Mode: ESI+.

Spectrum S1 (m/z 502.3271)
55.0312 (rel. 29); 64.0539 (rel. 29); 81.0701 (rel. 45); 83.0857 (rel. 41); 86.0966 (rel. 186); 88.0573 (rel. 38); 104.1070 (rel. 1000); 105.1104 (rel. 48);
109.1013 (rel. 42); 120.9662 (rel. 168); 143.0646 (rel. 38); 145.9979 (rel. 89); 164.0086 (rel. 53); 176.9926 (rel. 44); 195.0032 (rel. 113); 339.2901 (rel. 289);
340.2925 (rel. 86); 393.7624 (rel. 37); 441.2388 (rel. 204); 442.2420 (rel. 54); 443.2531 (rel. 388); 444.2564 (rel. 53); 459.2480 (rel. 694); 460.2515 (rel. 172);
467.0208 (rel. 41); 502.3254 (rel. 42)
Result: Likely formula C24H50NO6P ([M+Na]+, ion C24H50NNaO6P+). Likely class: Glycerophospholipids. RT = 5.2 min.
Peaks: 502.3254: C24H50NNaO6P+ (precursor) | 443.2531: C21H41NaO6P+ | 339.2901: C21H39O3+ | 195.0032: C3H9NaO6P+ | 176.9926: C3H7NaO5P+ | 164.0086: C2H8NNaO4P+ | 145.9979: C2H6NNaO3P+ | 109.1013: C8H13+ | 104.1070: C5H14NO+ | 86.0966: C5H12N+ | 83.0857: C6H11+ | 81.0701: C6H9+

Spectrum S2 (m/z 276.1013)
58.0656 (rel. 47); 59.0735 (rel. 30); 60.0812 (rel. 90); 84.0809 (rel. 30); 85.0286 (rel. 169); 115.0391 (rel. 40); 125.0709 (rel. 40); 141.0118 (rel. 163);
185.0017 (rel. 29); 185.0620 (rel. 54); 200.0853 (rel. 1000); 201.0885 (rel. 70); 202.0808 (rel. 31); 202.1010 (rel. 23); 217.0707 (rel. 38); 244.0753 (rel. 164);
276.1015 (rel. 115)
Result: Formula candidates: C10H18N3O4S+ (score 0.56, explains 79%). Top candidate: [M+H]+ of C10H17N3O4S. Under C10H18N3O4S+: peaks explained: 244.0753 C9H14N3O3S+, 200.0853 C8H14N3OS+, 141.0118 C5H5N2OS+, 115.0391 C5H7O3+, 85.0286 C4H5O2+, 60.0812 C3H10N+, 58.0656 C3H8N+. Precursor loses CH4O to 244.0753. RT = 0.4 min

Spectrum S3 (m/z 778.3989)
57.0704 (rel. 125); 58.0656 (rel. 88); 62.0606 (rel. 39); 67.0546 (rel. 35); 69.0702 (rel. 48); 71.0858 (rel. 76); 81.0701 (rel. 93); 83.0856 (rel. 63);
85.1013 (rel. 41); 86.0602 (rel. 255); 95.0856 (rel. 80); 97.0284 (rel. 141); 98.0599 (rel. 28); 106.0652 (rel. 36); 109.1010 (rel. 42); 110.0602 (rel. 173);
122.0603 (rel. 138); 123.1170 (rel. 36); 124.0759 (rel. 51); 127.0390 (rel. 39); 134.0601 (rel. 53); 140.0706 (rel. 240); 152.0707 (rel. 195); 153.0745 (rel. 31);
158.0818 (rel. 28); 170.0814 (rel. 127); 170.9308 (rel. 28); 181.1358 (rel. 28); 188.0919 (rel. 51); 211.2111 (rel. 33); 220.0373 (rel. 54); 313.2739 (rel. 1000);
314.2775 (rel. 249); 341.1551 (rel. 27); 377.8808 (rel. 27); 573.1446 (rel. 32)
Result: Fragments with one fitting formula: 170.0814 C8H12NO3+, 152.0707 C8H10NO2+, 140.0706 C7H10NO2+, 124.0759 C7H10NO+, 122.0603 C7H8NO+, 110.0602 C6H8NO+, 97.0284 C5H5O2+, 95.0856 C7H11+, 86.0602 C4H8NO+, 83.0856 C6H11+, 81.0701 C6H9+, 71.0858 C5H11+, 58.0656 C3H8N+, 57.0704 C4H9+. RT = 4.7 min

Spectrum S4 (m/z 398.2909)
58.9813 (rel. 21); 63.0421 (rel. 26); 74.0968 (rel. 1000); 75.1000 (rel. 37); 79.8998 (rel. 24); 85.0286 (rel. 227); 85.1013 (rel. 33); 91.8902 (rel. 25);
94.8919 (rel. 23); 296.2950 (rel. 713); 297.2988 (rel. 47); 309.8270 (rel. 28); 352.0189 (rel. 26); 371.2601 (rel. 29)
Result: Tentative composition C22H40NO5+. A better scan would help confirm this. RT = 5.0 min.
Peaks: 296.2950: C19H38NO+ | 85.0286: C4H5O2+ | 74.0968: C4H12N+

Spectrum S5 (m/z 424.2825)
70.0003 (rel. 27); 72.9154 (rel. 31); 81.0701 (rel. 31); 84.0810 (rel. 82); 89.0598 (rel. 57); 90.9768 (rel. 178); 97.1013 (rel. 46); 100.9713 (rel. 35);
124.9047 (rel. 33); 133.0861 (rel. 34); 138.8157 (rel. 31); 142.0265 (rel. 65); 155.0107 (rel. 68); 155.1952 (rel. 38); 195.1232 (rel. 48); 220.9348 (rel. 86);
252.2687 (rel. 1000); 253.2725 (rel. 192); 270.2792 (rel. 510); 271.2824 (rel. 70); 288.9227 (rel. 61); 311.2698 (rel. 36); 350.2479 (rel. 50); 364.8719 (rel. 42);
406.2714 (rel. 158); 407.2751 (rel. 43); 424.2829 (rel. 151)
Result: Likely formula C20H42NO6P ([M+H]+, ion C20H43NO6P+). Likely class: Glycerophospholipids. RT = 4.9 min.
Peaks: 424.2829: C20H43NO6P+ (precursor) | 406.2714: C20H41NO5P+ | 270.2792: C17H36NO+ | 252.2687: C17H34N+ | 155.0107: C3H8O5P+ | 142.0265: C2H9NO4P+ | 97.1013: C7H13+ | 89.0598: C4H9O2+ | 84.0810: C5H10N+

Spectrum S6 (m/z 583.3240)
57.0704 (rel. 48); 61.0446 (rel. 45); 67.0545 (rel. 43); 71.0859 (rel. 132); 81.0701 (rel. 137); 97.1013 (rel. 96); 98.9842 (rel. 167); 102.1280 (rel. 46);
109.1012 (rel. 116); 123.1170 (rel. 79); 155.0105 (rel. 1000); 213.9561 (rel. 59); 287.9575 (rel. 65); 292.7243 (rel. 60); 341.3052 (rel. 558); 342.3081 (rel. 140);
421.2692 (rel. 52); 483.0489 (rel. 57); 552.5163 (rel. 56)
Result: Probably LPI 18:0, C27H53O12P, as [M+H-H2O]+. RT = 5.5 min.
Peaks: 341.3052: C21H41O3+ | 155.0105: C3H8O5P+ | 123.1170: C9H15+ | 109.1012: C8H13+ | 98.9842: H4O4P+ | 97.1013: C7H13+ | 81.0701: C6H9+ | 71.0859: C5H11+ | 67.0545: C5H7+ | 57.0704: C4H9+

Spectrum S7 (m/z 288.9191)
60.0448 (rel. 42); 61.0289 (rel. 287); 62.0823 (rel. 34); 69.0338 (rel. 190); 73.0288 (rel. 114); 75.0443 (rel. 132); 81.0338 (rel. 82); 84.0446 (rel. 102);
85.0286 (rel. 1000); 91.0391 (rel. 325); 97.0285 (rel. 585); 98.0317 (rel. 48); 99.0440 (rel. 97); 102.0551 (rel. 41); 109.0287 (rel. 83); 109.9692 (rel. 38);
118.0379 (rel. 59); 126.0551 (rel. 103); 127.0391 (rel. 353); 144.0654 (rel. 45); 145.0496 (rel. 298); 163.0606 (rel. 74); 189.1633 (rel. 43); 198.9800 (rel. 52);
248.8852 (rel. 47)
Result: Fragments with one fitting formula: 85.0286 C4H5O2+, 84.0446 C4H6NO+, 81.0338 C5H5O+, 75.0443 C3H7O2+, 73.0288 C3H5O2+, 69.0338 C4H5O+, 61.0289 C2H5O2+. RT = 0.2 min

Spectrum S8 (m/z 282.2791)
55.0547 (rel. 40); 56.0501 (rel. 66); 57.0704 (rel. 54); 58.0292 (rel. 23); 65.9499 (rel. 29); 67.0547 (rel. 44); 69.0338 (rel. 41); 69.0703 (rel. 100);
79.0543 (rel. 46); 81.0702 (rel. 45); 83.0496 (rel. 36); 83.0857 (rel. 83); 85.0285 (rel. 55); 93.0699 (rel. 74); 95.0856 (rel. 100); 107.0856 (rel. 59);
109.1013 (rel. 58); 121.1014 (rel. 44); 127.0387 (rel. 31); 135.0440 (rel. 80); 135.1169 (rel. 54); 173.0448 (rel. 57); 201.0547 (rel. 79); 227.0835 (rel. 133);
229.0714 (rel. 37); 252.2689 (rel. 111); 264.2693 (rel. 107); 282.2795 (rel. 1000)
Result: Composition C18H36NO+; not identified further. RT = 4.7 min.
Peaks: 282.2795: C18H36NO+ (precursor) | 264.2693: C18H34N+ | 252.2689: C17H34N+ | 135.1169: C10H15+ | 121.1014: C9H13+ | 109.1013: C8H13+ | 107.0856: C8H11+ | 95.0856: C7H11+ | 93.0699: C7H9+ | 83.0857: C6H11+ | 83.0496: C5H7O+ | 81.0702: C6H9+ | 79.0543: C6H7+ | 69.0703: C5H9+ | 69.0338: C4H5O+ | 67.0547: C5H7+ | 58.0292: C2H4NO+ | 57.0704: C4H9+ | 56.0501: C3H6N+ | 55.0547: C4H7+

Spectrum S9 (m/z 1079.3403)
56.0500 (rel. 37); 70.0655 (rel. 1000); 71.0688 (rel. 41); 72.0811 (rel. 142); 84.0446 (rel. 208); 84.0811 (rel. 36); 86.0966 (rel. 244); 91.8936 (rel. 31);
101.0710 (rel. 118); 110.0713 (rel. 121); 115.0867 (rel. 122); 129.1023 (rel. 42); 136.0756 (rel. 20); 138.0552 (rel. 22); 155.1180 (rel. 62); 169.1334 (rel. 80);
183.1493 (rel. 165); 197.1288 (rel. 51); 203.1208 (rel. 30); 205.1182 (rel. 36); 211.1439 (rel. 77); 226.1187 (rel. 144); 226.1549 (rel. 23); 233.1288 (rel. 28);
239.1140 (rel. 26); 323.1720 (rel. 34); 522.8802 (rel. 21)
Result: Fragments with one fitting formula: 169.1334 C9H17N2O+, 155.1180 C8H15N2O+, 115.0867 C5H11N2O+, 110.0713 C5H8N3+, 101.0710 C4H9N2O+, 86.0966 C5H12N+, 84.0446 C4H6NO+, 72.0811 C4H10N+, 70.0655 C4H8N+. RT = 3.8 min

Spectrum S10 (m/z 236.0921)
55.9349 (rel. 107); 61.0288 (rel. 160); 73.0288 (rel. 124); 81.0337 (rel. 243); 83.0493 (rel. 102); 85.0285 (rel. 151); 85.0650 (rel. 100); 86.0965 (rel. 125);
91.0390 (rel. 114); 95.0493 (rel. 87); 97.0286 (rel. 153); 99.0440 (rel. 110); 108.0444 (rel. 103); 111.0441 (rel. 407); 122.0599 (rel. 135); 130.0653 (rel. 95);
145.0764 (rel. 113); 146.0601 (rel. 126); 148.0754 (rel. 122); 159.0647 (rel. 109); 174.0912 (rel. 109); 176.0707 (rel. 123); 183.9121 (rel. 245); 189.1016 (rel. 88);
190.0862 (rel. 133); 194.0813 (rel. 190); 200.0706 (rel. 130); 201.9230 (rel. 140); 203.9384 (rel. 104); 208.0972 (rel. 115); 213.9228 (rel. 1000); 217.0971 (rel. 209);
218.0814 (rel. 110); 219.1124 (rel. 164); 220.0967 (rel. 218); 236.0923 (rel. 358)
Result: Composition C12H14NO4+; not identified further. Another ion of the same compound would help confirm this. RT = 8.7 min.
Peaks: 236.0923: C12H14NO4+ (precursor) | 218.0814: C12H12NO3+ | 208.0972: C11H14NO3+ | 200.0706: C12H10NO2+ | 194.0813: C10H12NO3+ | 190.0862: C11H12NO2+ | 176.0707: C10H10NO2+ | 174.0912: C11H12NO+ | 159.0647: C7H11O4+ | 148.0754: C9H10NO+ | 146.0601: C9H8NO+ | 130.0653: C9H8N+ | 122.0599: C7H8NO+ | 111.0441: C6H7O2+ | 108.0444: C6H6NO+ | 99.0440: C5H7O2+ | 97.0286: C5H5O2+ | 95.0493: C6H7O+ | 91.0390: C3H7O3+ | 85.0650: C5H9O+ | 85.0285: C4H5O2+ | 83.0493: C5H7O+ | 81.0337: C5H5O+ | 73.0288: C3H5O2+ | 61.0288: C2H5O2+

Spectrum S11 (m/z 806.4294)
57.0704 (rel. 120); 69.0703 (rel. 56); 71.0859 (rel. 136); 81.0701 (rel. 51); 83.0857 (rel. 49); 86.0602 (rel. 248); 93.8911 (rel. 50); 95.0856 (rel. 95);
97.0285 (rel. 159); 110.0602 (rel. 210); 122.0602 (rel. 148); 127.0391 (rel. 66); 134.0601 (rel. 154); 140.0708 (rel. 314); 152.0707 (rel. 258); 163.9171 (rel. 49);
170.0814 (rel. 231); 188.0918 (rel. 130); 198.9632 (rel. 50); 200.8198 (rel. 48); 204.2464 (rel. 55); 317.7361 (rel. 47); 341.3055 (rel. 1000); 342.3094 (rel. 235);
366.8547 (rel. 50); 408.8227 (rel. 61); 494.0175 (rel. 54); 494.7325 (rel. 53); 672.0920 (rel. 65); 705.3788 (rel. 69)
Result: Fragments with one fitting formula: 170.0814 C8H12NO3+, 152.0707 C8H10NO2+, 140.0708 C7H10NO2+, 127.0391 C6H7O3+, 122.0602 C7H8NO+, 110.0602 C6H8NO+, 97.0285 C5H5O2+, 95.0856 C7H11+, 86.0602 C4H8NO+, 81.0701 C6H9+, 71.0859 C5H11+, 69.0703 C5H9+, 57.0704 C4H9+. RT = 5.3 min

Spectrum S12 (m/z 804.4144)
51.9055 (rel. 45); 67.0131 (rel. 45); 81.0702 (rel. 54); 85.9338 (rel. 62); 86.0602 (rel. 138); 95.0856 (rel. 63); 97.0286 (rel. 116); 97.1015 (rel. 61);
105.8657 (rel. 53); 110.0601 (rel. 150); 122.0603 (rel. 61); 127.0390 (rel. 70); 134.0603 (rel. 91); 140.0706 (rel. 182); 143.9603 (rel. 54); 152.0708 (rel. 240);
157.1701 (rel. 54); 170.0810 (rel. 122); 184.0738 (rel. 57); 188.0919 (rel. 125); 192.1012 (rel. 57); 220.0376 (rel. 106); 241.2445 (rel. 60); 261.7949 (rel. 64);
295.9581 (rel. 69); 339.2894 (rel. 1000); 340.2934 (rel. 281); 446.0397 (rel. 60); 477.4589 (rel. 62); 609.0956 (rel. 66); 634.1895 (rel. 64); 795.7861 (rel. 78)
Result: Fragments with one fitting formula: 170.0810 C8H12NO3+, 157.1701 C9H21N2+, 152.0708 C8H10NO2+, 140.0706 C7H10NO2+, 127.0390 C6H7O3+, 122.0603 C7H8NO+, 110.0601 C6H8NO+, 97.1015 C7H13+, 97.0286 C5H5O2+, 95.0856 C7H11+, 86.0602 C4H8NO+, 81.0702 C6H9+. RT = 4.8 min

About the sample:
Organism: Homo sapiens
Mass spectrometer: Q Exactive
Material: human milk
Tags: Human milk, Breastmilk
